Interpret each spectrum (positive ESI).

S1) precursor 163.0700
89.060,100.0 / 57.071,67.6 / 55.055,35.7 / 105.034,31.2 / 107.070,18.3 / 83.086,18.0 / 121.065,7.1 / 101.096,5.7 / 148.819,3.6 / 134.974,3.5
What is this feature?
Low-mass fragments fit 107.070 C4H11O3+, 89.060 C4H9O2+. Commonly read as 89.060 (polyethylene glycol unit), though other structures fit. Ranked ion formulas (unconfirmed): C5H11N2O4+ 0.41. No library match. Observed at 147 s.

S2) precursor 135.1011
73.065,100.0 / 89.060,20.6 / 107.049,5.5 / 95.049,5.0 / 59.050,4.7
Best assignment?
[M+H]+ of C6H14O3, probably 2-(2-Ethoxyethoxy)ethanol, CCOCCOCCO. Class: Organooxygen compounds. (p = 0.80). Observed at 148 s.
Annotated peaks: 89.060 = C4H9O2+ loss of C2H6O | 73.065 = C4H9O+ loss of C2H6O2 | 59.050 = C3H7O+ loss of C3H8O2
Structure candidates for C6H14O3 [M+H]+, most likely first: 2-(2-Ethoxyethoxy)ethanol, CCOCCOCCO 0.80 | something else 0.20

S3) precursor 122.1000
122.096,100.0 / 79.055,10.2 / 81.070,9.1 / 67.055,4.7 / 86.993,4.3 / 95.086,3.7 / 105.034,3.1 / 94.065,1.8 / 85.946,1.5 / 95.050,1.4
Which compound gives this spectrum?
No formula scored well. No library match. Observed at 149 s.

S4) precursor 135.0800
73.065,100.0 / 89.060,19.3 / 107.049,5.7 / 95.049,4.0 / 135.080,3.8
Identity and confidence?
Composition C9H11O+; not identified further. Observed at 149 s.

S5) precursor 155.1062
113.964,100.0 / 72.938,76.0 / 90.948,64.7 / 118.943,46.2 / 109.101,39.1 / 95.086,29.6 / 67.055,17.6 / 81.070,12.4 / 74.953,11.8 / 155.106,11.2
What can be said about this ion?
Ion C9H15O2+, likely [M+H]+ of C9H14O2; structure open. Much of the strong signal is not assigned to this ion. Observed at 149 s.

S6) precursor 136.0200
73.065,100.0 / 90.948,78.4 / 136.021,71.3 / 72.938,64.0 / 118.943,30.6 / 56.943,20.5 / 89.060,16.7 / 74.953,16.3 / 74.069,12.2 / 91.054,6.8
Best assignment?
No formula scored well. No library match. Observed at 150 s.

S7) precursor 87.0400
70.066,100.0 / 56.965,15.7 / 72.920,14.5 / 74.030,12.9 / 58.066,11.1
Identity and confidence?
No formula scored well. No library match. Observed at 152 s.

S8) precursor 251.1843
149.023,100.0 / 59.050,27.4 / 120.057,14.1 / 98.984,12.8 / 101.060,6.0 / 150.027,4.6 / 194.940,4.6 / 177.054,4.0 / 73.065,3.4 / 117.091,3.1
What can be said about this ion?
Ion formula probably C12H27O5+. The call may need more than this one scan. Much of the strong signal is not assigned to this ion. Observed at 154 s.

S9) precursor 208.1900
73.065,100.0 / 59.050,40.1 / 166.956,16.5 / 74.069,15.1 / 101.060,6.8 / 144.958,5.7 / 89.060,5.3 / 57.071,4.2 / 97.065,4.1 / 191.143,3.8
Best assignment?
Ion C10H26NO3+, likely [M+NH4]+ of C10H22O3; structure open. Class: Organooxygen compounds. (p = 0.89). Observed at 154 s.
Annotated peaks: 101.060 = C5H9O2+ | 97.065 = C6H9O+ | 89.060 = C4H9O2+ | 73.065 = C4H9O+ | 59.050 = C3H7O+ | 57.071 = C4H9+

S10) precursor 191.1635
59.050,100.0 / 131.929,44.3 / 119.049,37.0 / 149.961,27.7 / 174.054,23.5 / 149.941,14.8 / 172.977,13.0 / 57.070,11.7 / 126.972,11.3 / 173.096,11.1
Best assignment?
Ion C10H23O3+, likely [M+H]+ of C10H22O3; structure open. Much of the strong signal is not assigned to this ion. Observed at 154 s.

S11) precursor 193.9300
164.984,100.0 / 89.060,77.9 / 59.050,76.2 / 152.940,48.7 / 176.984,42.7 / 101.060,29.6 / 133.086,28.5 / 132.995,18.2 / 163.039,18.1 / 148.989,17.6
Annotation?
Likely metal adduct ion. (p = 0.54). Observed at 155 s.

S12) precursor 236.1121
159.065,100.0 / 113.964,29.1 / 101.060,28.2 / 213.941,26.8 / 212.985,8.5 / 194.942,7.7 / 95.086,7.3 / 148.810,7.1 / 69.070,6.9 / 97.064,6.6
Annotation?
Tentatively triacetin, CC(=O)OCC(COC(C)=O)OC(C)=O or a related isomer (C9H14O6, [M+NH4]+). (p = 0.52). Observed at 155 s.
Annotated peaks: 159.065 = C7H11O4+ loss of C2H7NO2 | 101.060 = C5H9O2+ | 97.064 = C6H9O+ | 95.086 = C7H11+ | 69.070 = C5H9+
Structure candidates for C9H14O6 [M+NH4]+, most likely first: triacetin, CC(=O)OCC(COC(C)=O)OC(C)=O 0.39 | something else 0.61

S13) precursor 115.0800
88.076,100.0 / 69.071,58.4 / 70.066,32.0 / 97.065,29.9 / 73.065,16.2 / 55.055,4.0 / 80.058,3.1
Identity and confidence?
No formula scored well. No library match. Observed at 157 s.

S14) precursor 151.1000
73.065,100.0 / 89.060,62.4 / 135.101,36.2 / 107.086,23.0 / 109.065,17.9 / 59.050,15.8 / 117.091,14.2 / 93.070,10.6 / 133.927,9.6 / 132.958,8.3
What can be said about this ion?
Low-mass fragments fit 107.086 C8H11+, 93.070 C7H9+. No formula scored well. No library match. Observed at 157 s.

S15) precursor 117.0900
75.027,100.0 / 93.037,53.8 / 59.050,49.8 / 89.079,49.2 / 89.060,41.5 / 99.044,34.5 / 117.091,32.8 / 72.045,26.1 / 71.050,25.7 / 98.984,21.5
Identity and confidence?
Ion C6H13O2+, likely [M+H]+ of C6H12O2; structure open. Much of the strong signal is not assigned to this ion. Observed at 158 s.

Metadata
Listed for the study as a whole: Bacteria, Fungi
Acquired on: Q Exactive Plus
Material: building material coupon swab
Setting: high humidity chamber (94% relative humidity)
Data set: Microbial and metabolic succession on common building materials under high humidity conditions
